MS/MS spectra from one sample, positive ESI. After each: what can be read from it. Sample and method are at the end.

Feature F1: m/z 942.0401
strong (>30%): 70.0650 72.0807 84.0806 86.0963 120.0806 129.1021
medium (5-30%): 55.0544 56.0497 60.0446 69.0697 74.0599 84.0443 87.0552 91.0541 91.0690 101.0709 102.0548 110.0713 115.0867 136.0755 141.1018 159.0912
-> By mass alone: 159.0912 C10H11N2+, 136.0755 C8H10NO+, 129.1021 C6H13N2O+, 120.0806 C8H10N+, 115.0867 C5H11N2O+, 110.0713 C5H8N3+, 102.0548 C4H8NO2+, 101.0709 C4H9N2O+, 91.0541 C7H7+, 87.0552 C3H7N2O+, 86.0963 C5H12N+, 84.0806 C5H10N+, 84.0443 C4H6NO+, 74.0599 C3H8NO+, 72.0807 C4H10N+, 70.0650 C4H8N+, 69.0697 C5H9+, 60.0446 C2H6NO+, 56.0497 C3H6N+, 55.0544 C4H7+. Observed at 5.0 min.

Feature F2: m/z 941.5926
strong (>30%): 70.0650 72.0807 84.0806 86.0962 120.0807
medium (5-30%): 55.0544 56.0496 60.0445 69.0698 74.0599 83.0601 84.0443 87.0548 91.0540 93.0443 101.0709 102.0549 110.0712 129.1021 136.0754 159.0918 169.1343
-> By mass alone: 159.0918 C10H11N2+, 136.0754 C8H10NO+, 129.1021 C6H13N2O+, 120.0807 C8H10N+, 110.0712 C5H8N3+, 102.0549 C4H8NO2+, 101.0709 C4H9N2O+, 93.0443 C5H5N2+, 91.0540 C7H7+, 87.0548 C3H7N2O+, 86.0962 C5H12N+, 84.0806 C5H10N+, 84.0443 C4H6NO+, 83.0601 C4H7N2+, 74.0599 C3H8NO+, 72.0807 C4H10N+, 70.0650 C4H8N+, 69.0698 C5H9+, 60.0445 C2H6NO+, 56.0496 C3H6N+, 55.0544 C4H7+. Observed at 5.0 min.

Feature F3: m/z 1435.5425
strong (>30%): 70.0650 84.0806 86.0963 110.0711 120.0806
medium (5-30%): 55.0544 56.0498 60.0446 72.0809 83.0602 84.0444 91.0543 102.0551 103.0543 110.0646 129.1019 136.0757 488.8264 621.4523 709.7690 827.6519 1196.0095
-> By mass alone: 136.0757 C8H10NO+, 129.1019 C6H13N2O+, 120.0806 C8H10N+, 110.0711 C5H8N3+, 103.0543 C8H7+, 102.0551 C4H8NO2+, 91.0543 C7H7+, 86.0963 C5H12N+, 84.0806 C5H10N+, 84.0444 C4H6NO+, 83.0602 C4H7N2+, 72.0809 C4H10N+, 70.0650 C4H8N+, 60.0446 C2H6NO+, 56.0498 C3H6N+, 55.0544 C4H7+. Observed at 5.0 min.

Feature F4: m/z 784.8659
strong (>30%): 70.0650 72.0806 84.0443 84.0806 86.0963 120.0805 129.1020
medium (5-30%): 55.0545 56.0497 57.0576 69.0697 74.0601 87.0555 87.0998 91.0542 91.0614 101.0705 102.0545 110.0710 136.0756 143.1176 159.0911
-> By mass alone: 159.0911 C10H11N2+, 143.1176 C7H15N2O+, 136.0756 C8H10NO+, 129.1020 C6H13N2O+, 120.0805 C8H10N+, 110.0710 C5H8N3+, 102.0545 C4H8NO2+, 101.0705 C4H9N2O+, 91.0542 C7H7+, 87.0555 C3H7N2O+, 86.0963 C5H12N+, 84.0806 C5H10N+, 84.0443 C4H6NO+, 74.0601 C3H8NO+, 72.0806 C4H10N+, 70.0650 C4H8N+, 69.0697 C5H9+, 56.0497 C3H6N+, 55.0545 C4H7+. Observed at 5.0 min.

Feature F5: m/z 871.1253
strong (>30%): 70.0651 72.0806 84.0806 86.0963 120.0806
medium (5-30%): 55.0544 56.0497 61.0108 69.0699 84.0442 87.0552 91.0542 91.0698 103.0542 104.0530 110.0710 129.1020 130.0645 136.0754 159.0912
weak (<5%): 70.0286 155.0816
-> By mass alone: 159.0912 C10H11N2+, 136.0754 C8H10NO+, 130.0645 C9H8N+, 129.1020 C6H13N2O+, 120.0806 C8H10N+, 110.0710 C5H8N3+, 103.0542 C8H7+, 91.0542 C7H7+, 87.0552 C3H7N2O+, 86.0963 C5H12N+, 84.0806 C5H10N+, 84.0442 C4H6NO+, 72.0806 C4H10N+, 70.0651 C4H8N+, 69.0699 C5H9+, 56.0497 C3H6N+, 55.0544 C4H7+. Observed at 5.0 min.

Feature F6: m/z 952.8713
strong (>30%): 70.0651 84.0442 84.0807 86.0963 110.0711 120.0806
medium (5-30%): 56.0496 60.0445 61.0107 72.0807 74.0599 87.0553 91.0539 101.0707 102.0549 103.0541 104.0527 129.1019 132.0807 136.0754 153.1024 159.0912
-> By mass alone: 159.0912 C10H11N2+, 153.1024 C8H13N2O+, 136.0754 C8H10NO+, 132.0807 C9H10N+, 129.1019 C6H13N2O+, 120.0806 C8H10N+, 110.0711 C5H8N3+, 103.0541 C8H7+, 102.0549 C4H8NO2+, 101.0707 C4H9N2O+, 91.0539 C7H7+, 87.0553 C3H7N2O+, 86.0963 C5H12N+, 84.0807 C5H10N+, 84.0442 C4H6NO+, 74.0599 C3H8NO+, 72.0807 C4H10N+, 70.0651 C4H8N+, 60.0445 C2H6NO+, 56.0496 C3H6N+. Observed at 5.0 min.

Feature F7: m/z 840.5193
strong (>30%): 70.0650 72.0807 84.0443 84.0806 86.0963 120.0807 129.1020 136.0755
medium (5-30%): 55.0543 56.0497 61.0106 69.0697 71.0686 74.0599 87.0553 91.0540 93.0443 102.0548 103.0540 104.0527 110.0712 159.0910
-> By mass alone: 159.0910 C10H11N2+, 136.0755 C8H10NO+, 129.1020 C6H13N2O+, 120.0807 C8H10N+, 110.0712 C5H8N3+, 103.0540 C8H7+, 102.0548 C4H8NO2+, 93.0443 C5H5N2+, 91.0540 C7H7+, 87.0553 C3H7N2O+, 86.0963 C5H12N+, 84.0806 C5H10N+, 84.0443 C4H6NO+, 74.0599 C3H8NO+, 72.0807 C4H10N+, 70.0650 C4H8N+, 69.0697 C5H9+, 56.0497 C3H6N+, 55.0543 C4H7+. Observed at 5.0 min.

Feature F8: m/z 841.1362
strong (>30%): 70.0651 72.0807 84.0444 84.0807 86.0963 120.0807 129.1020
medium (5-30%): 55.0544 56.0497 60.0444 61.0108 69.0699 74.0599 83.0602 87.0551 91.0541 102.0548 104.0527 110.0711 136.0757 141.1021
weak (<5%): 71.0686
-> By mass alone: 141.1021 C7H13N2O+, 136.0757 C8H10NO+, 129.1020 C6H13N2O+, 120.0807 C8H10N+, 110.0711 C5H8N3+, 102.0548 C4H8NO2+, 91.0541 C7H7+, 87.0551 C3H7N2O+, 86.0963 C5H12N+, 84.0807 C5H10N+, 84.0444 C4H6NO+, 83.0602 C4H7N2+, 74.0599 C3H8NO+, 72.0807 C4H10N+, 70.0651 C4H8N+, 69.0699 C5H9+, 60.0444 C2H6NO+, 56.0497 C3H6N+, 55.0544 C4H7+. Observed at 5.0 min.

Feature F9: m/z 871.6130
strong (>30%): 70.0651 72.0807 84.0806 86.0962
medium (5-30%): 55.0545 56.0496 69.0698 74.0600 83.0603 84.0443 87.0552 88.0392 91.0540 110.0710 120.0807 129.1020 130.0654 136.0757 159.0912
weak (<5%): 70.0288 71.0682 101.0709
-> By mass alone: 159.0912 C10H11N2+, 136.0757 C8H10NO+, 130.0654 C9H8N+, 129.1020 C6H13N2O+, 120.0807 C8H10N+, 110.0710 C5H8N3+, 91.0540 C7H7+, 88.0392 C3H6NO2+, 87.0552 C3H7N2O+, 86.0962 C5H12N+, 84.0806 C5H10N+, 84.0443 C4H6NO+, 83.0603 C4H7N2+, 74.0600 C3H8NO+, 72.0807 C4H10N+, 70.0651 C4H8N+, 69.0698 C5H9+, 56.0496 C3H6N+, 55.0545 C4H7+. Observed at 5.0 min.

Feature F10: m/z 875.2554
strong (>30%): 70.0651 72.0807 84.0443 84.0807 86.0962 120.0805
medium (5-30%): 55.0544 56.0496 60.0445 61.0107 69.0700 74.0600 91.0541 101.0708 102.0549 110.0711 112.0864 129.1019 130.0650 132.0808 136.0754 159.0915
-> By mass alone: 159.0915 C10H11N2+, 136.0754 C8H10NO+, 132.0808 C9H10N+, 130.0650 C9H8N+, 129.1019 C6H13N2O+, 120.0805 C8H10N+, 112.0864 C5H10N3+, 110.0711 C5H8N3+, 102.0549 C4H8NO2+, 101.0708 C4H9N2O+, 91.0541 C7H7+, 86.0962 C5H12N+, 84.0807 C5H10N+, 84.0443 C4H6NO+, 74.0600 C3H8NO+, 72.0807 C4H10N+, 70.0651 C4H8N+, 69.0700 C5H9+, 60.0445 C2H6NO+, 56.0496 C3H6N+, 55.0544 C4H7+. Observed at 5.1 min.

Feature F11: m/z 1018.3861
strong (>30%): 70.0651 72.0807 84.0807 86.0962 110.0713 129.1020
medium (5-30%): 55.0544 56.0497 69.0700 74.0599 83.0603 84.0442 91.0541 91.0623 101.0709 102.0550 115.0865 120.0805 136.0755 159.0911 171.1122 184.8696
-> By mass alone: 159.0911 C10H11N2+, 136.0755 C8H10NO+, 129.1020 C6H13N2O+, 120.0805 C8H10N+, 115.0865 C5H11N2O+, 110.0713 C5H8N3+, 102.0550 C4H8NO2+, 101.0709 C4H9N2O+, 91.0541 C7H7+, 86.0962 C5H12N+, 84.0807 C5H10N+, 84.0442 C4H6NO+, 83.0603 C4H7N2+, 74.0599 C3H8NO+, 72.0807 C4H10N+, 70.0651 C4H8N+, 69.0700 C5H9+, 56.0497 C3H6N+, 55.0544 C4H7+. Observed at 5.1 min.

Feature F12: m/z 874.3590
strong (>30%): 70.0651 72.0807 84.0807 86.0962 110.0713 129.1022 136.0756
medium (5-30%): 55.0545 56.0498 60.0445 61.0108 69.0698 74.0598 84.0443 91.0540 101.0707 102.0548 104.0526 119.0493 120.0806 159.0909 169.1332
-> By mass alone: 169.1332 C9H17N2O+, 159.0909 C10H11N2+, 136.0756 C8H10NO+, 129.1022 C6H13N2O+, 120.0806 C8H10N+, 110.0713 C5H8N3+, 102.0548 C4H8NO2+, 101.0707 C4H9N2O+, 91.0540 C7H7+, 86.0962 C5H12N+, 84.0807 C5H10N+, 84.0443 C4H6NO+, 74.0598 C3H8NO+, 72.0807 C4H10N+, 70.0651 C4H8N+, 69.0698 C5H9+, 60.0445 C2H6NO+, 56.0498 C3H6N+, 55.0545 C4H7+. Observed at 5.1 min.

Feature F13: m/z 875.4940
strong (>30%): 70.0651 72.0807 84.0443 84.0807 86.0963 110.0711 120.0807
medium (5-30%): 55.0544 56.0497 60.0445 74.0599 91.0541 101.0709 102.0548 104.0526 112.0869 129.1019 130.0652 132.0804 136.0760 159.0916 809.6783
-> Ion formula probably C47H67N6O10+. Another ion of the same compound would help confirm this. (p = 0.59). Observed at 5.1 min.
Assigned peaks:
- 55.0544 C4H7+
- 56.0497 C3H6N+
- 60.0445 C2H6NO+
- 70.0651 C4H8N+
- 72.0807 C4H10N+
- 74.0599 C3H8NO+
- 84.0443 C4H6NO+
- 84.0807 C5H10N+
- 86.0963 C5H12N+
- 91.0541 C7H7+
- 101.0709 C4H9N2O+
- 102.0548 C4H8NO2+
- 110.0711 C5H8N3+
- 112.0869 C5H10N3+
- 120.0807 C8H10N+
- 129.1019 C6H13N2O+
- 130.0652 C9H8N+
- 132.0804 C9H10N+
- 136.0760 C8H10NO+
- 159.0916 C10H11N2+

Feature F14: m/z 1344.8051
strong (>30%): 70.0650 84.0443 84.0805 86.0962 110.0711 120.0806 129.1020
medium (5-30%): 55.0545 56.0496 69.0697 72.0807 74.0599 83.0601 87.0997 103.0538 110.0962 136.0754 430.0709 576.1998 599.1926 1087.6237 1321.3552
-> By mass alone: 136.0754 C8H10NO+, 129.1020 C6H13N2O+, 120.0806 C8H10N+, 110.0962 C7H12N+, 110.0711 C5H8N3+, 103.0538 C8H7+, 86.0962 C5H12N+, 84.0805 C5H10N+, 84.0443 C4H6NO+, 83.0601 C4H7N2+, 74.0599 C3H8NO+, 72.0807 C4H10N+, 70.0650 C4H8N+, 69.0697 C5H9+, 56.0496 C3H6N+, 55.0545 C4H7+. Observed at 5.1 min.

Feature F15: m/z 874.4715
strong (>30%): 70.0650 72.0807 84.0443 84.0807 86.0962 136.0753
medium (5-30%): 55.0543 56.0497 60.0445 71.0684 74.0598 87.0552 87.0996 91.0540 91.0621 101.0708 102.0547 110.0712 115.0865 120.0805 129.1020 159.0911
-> By mass alone: 159.0911 C10H11N2+, 136.0753 C8H10NO+, 129.1020 C6H13N2O+, 120.0805 C8H10N+, 115.0865 C5H11N2O+, 110.0712 C5H8N3+, 102.0547 C4H8NO2+, 101.0708 C4H9N2O+, 91.0540 C7H7+, 87.0552 C3H7N2O+, 86.0962 C5H12N+, 84.0807 C5H10N+, 84.0443 C4H6NO+, 74.0598 C3H8NO+, 72.0807 C4H10N+, 70.0650 C4H8N+, 60.0445 C2H6NO+, 56.0497 C3H6N+, 55.0543 C4H7+. Observed at 5.1 min.

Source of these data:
Organism or sample type: Mus musculus
MS platform: Q Exactive
This injection: genotype: Baat knockout; material: jejunum; extract: 70% methanol
Dataset: BAAT knockout mouse metabolome
